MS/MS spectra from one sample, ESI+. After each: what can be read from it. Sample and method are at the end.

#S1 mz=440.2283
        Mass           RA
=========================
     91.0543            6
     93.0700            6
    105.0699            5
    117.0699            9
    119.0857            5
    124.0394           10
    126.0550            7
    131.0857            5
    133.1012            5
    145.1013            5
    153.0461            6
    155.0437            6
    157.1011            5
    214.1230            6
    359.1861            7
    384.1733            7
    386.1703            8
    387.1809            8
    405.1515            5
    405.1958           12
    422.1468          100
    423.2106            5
Tentative composition C22H34NO8+. Much of the strong signal is not assigned to this ion. RT 6.4 min.

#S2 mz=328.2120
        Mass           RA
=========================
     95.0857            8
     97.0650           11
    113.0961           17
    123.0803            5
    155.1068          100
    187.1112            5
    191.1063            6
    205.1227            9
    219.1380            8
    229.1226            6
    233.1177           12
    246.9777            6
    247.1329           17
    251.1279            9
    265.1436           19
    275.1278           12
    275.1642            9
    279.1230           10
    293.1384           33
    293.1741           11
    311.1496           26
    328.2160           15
Likely formula C17H26O5 ([M+NH4]+, ion C17H30NO5+). RT 6.5 min.
Peak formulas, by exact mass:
  m/z 328.2160 C17H30NO5+ precursor
  m/z 293.1741 C17H25O4+
  m/z 275.1642 C17H23O3+
  m/z 265.1436 C15H21O4+
  m/z 251.1279 C14H19O4+
  m/z 247.1329 C15H19O3+
  m/z 233.1177 C14H17O3+
  m/z 229.1226 C15H17O2+
  m/z 219.1380 C14H19O2+
  m/z 155.1068 C9H15O2+
  m/z 123.0803 C8H11O+
  m/z 113.0961 C7H13O+
  m/z 97.0650 C6H9O+
  m/z 95.0857 C7H11+

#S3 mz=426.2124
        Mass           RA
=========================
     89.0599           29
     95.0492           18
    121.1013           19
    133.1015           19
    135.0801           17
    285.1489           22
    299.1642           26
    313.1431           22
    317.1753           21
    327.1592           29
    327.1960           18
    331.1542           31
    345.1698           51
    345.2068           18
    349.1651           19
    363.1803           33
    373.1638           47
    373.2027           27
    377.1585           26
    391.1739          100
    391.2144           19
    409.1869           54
Likely formula C21H28O8 ([M+NH4]+, ion C21H32NO8+). RT 6.7 min.
Peak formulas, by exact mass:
  m/z 409.1869 C21H29O8+
  m/z 373.1638 C21H25O6+
  m/z 363.1803 C20H27O6+
  m/z 349.1651 C19H25O6+
  m/z 345.1698 C20H25O5+
  m/z 331.1542 C19H23O5+
  m/z 327.1592 C20H23O4+
  m/z 317.1753 C19H25O4+
  m/z 313.1431 C19H21O4+
  m/z 299.1642 C19H23O3+
  m/z 285.1489 C18H21O3+
  m/z 135.0801 C9H11O+
  m/z 133.1015 C10H13+
  m/z 121.1013 C9H13+
  m/z 95.0492 C6H7O+
  m/z 89.0599 C4H9O2+

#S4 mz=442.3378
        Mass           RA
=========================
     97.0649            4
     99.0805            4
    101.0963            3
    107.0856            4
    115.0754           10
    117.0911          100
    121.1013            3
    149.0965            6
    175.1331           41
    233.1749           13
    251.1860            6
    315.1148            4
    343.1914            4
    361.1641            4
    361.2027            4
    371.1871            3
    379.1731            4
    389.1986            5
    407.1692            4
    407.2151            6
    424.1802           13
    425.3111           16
Likely PPG (7), CC(O)COC(C)COC(C)COC(C)COC(C)COC(C)COC(C)CO (C21H44O8, [M+NH4]+). Class: Organooxygen compounds. RT 6.9 min.
Peak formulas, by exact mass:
  m/z 425.3111 C21H45O8+
  m/z 251.1860 C12H27O5+
  m/z 233.1749 C12H25O4+
  m/z 175.1331 C9H19O3+
  m/z 149.0965 C10H13O+
  m/z 117.0911 C6H13O2+
  m/z 115.0754 C6H11O2+
Structure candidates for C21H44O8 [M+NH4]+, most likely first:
  0.72 PPG (7), CC(O)COC(C)COC(C)COC(C)COC(C)COC(C)COC(C)CO
  0.04 CC(O)COCC(C)OCC(C)OCC(C)OCC(C)OCC(C)OCC(C)O
  0.24 not listed

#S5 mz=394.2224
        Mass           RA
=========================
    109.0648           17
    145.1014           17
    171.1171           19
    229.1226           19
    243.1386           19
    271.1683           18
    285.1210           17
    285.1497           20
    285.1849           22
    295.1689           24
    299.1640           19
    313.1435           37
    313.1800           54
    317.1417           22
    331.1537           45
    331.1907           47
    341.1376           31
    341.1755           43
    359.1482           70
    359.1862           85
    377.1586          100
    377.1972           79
Likely formula C21H28O6 ([M+NH4]+, ion C21H32NO6+). RT 6.9 min.
Peak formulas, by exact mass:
  m/z 377.1972 C21H29O6+
  m/z 359.1862 C21H27O5+
  m/z 341.1755 C21H25O4+
  m/z 331.1907 C20H27O4+
  m/z 331.1537 C19H23O5+
  m/z 313.1800 C20H25O3+
  m/z 313.1435 C19H21O4+
  m/z 299.1640 C19H23O3+
  m/z 295.1689 C20H23O2+
  m/z 285.1849 C19H25O2+
  m/z 285.1497 C18H21O3+
  m/z 285.1210 C13H19NO6+•
  m/z 243.1386 C16H19O2+
  m/z 229.1226 C15H17O2+
  m/z 171.1171 C13H15+
  m/z 145.1014 C11H13+
  m/z 109.0648 C7H9O+

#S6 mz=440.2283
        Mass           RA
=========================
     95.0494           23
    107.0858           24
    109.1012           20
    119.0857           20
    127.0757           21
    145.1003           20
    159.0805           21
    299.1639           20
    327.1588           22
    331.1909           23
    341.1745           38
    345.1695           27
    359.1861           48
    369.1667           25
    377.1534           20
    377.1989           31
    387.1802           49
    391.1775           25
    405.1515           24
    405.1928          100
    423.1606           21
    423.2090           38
Likely formula C22H30O8 ([M+NH4]+, ion C22H34NO8+). RT 6.9 min.
Peak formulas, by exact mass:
  m/z 387.1802 C22H27O6+
  m/z 359.1861 C21H27O5+
  m/z 345.1695 C20H25O5+
  m/z 341.1745 C21H25O4+
  m/z 331.1909 C20H27O4+
  m/z 327.1588 C20H23O4+
  m/z 299.1639 C19H23O3+
  m/z 159.0805 C11H11O+
  m/z 145.1003 C11H13+
  m/z 127.0757 C7H11O2+
  m/z 119.0857 C9H11+
  m/z 109.1012 C8H13+
  m/z 107.0858 C8H11+
  m/z 95.0494 C6H7O+

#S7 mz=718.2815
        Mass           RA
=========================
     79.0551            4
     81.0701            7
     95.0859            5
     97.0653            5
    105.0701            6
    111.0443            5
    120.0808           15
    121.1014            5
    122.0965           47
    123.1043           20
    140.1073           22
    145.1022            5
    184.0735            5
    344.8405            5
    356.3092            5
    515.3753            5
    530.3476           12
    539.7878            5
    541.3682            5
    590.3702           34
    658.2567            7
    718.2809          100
Small ions: 140.1073 C8H14NO+, 122.0965 C8H12N+, 121.1014 C9H13+, 120.0808 C8H10N+, 111.0443 C6H7O2+, 105.0701 C8H9+, 97.0653 C6H9O+, 95.0859 C7H11+, 81.0701 C6H9+. Possible markers: 120.0808 (phenylalanine immonium). RT 7.4 min.

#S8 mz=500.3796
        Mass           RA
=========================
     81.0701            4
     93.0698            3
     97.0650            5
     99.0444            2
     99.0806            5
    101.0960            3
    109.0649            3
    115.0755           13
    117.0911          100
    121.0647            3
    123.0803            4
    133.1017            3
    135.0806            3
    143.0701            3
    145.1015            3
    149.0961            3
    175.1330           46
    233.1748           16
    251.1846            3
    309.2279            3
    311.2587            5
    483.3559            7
Likely PPG (8), CC(O)COC(C)COC(C)COC(C)COC(C)COC(C)COC(C)COC(C)CO (C24H50O9, [M+NH4]+). Class: Organooxygen compounds. RT 7.6 min.
Peak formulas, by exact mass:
  m/z 233.1748 C12H25O4+
  m/z 175.1330 C9H19O3+
  m/z 117.0911 C6H13O2+
  m/z 115.0755 C6H11O2+
  m/z 99.0806 C6H11O+
  m/z 97.0650 C6H9O+
Structure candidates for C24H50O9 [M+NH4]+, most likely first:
  0.74 PPG (8), CC(O)COC(C)COC(C)COC(C)COC(C)COC(C)COC(C)COC(C)CO
  0.05 OCCCOCCCOCCCOCCCOCCCOCCCOCCCOCCCO
  0.04 CC(O)COC(C)COC(C)COC(C)COCC(C)OCC(C)OCC(C)OCC(C)O
  0.17 not listed

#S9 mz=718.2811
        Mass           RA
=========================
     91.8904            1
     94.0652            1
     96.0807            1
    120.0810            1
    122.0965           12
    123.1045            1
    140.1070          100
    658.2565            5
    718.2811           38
Small ions: 140.1070 C8H14NO+, 122.0965 C8H12N+. RT 7.6 min.

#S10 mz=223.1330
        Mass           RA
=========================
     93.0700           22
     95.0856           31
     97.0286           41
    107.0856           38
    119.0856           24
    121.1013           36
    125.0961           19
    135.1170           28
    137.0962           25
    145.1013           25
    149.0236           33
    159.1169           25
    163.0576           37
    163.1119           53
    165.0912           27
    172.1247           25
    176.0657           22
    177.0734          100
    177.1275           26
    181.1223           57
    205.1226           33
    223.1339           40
Likely formula C13H18O3 ([M+H]+, ion C13H19O3+). RT 7.7 min.
Peak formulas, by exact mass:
  m/z 223.1339 C13H19O3+ precursor
  m/z 205.1226 C13H17O2+
  m/z 181.1223 C11H17O2+
  m/z 177.1275 C12H17O+
  m/z 165.0912 C10H13O2+
  m/z 163.1119 C11H15O+
  m/z 159.1169 C12H15+
  m/z 145.1013 C11H13+
  m/z 137.0962 C9H13O+
  m/z 135.1170 C10H15+
  m/z 125.0961 C8H13O+
  m/z 121.1013 C9H13+
  m/z 119.0856 C9H11+
  m/z 107.0856 C8H11+
  m/z 97.0286 C5H5O2+
  m/z 95.0856 C7H11+
  m/z 93.0700 C7H9+

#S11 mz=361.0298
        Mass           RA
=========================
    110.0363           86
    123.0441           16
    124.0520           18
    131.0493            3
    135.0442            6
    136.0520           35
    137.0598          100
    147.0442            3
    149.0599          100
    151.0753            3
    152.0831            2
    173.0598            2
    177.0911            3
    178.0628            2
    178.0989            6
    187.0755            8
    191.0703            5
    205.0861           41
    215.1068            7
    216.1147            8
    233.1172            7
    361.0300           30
Small ions: 137.0598 C8H9O2+, 123.0441 C7H7O2+. Tentative formulas, best first: C18H14ClO4S+ (score 0.15, explains 90%). RT 8.1 min.

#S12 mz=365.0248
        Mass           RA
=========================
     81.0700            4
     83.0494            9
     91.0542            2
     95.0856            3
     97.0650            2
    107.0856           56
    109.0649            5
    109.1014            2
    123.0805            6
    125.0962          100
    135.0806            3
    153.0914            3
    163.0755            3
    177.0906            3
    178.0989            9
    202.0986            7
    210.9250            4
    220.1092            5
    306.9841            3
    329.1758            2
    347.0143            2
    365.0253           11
Small ions: 125.0962 C8H13O+, 123.0805 C8H11O+, 107.0856 C8H11+, 83.0494 C5H7O+. Tentative formulas, best first: C14H14BrN4O3+ (score 0.11, explains 90%). RT 8.3 min.

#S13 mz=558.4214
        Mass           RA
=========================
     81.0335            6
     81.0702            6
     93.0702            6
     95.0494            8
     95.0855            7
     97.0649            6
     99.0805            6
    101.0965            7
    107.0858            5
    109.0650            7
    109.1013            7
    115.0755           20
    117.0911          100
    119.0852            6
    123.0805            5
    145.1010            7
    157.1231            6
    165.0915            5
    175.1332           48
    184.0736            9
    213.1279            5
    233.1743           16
[M+NH4]+ of C27H56O10; probably PPG (9), CC(O)COC(C)COC(C)COC(C)COC(C)COC(C)COC(C)COC(C)COC(C)CO or a near isomer. RT 8.4 min.
Peak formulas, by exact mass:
  m/z 233.1743 C12H25O4+
  m/z 213.1279 C15H17O+
  m/z 175.1332 C9H19O3+
  m/z 165.0915 C10H13O2+
  m/z 157.1231 C9H17O2+
  m/z 145.1010 C11H13+
  m/z 123.0805 C8H11O+
  m/z 119.0852 C9H11+
  m/z 117.0911 C6H13O2+
  m/z 115.0755 C6H11O2+
  m/z 109.1013 C8H13+
  m/z 109.0650 C7H9O+
  m/z 107.0858 C8H11+
  m/z 101.0965 C6H13O+
  m/z 99.0805 C6H11O+
  m/z 97.0649 C6H9O+
  m/z 95.0855 C7H11+
  m/z 95.0494 C6H7O+
  m/z 93.0702 C7H9+
  m/z 81.0702 C6H9+
  m/z 81.0335 C5H5O+
Structure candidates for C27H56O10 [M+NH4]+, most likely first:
  0.34 PPG (9), CC(O)COC(C)COC(C)COC(C)COC(C)COC(C)COC(C)COC(C)COC(C)CO
  0.66 not listed

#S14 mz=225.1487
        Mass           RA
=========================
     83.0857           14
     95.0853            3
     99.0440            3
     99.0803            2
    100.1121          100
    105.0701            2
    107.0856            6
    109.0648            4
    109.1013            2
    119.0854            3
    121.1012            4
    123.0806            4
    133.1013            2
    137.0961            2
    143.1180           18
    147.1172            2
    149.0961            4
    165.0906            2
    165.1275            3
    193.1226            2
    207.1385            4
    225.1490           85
Likely formula C13H20O3 ([M+H]+, ion C13H21O3+). RT 8.5 min.

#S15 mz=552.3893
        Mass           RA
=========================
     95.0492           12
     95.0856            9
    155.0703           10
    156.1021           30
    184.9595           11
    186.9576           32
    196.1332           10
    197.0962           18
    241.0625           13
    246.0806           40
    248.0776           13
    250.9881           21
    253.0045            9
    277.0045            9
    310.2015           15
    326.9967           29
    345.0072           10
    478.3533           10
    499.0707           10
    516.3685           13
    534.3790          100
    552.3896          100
The ion is C31H54NO7+. A better scan would help confirm this. RT 8.6 min.
Peak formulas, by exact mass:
  m/z 552.3896 C31H54NO7+ precursor
  m/z 534.3790 C31H52NO6+
  m/z 516.3685 C31H50NO5+
  m/z 478.3533 C28H48NO5+
  m/z 310.2015 C17H28NO4+
  m/z 248.0776 C9H14NO7+
  m/z 197.0962 C14H13O+
  m/z 196.1332 C11H18NO2+
  m/z 156.1021 C8H14NO2+
  m/z 155.0703 C8H11O3+
  m/z 95.0856 C7H11+
  m/z 95.0492 C6H7O+

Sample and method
Source given for the study: Ocean Environmental Samples
Acquired on: Q Exactive
Study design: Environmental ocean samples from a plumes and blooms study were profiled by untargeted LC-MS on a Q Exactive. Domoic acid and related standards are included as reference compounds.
Method: Q Exactive LC-MS
Project: 220420 PlumesBlooms EnvMetabOrbi
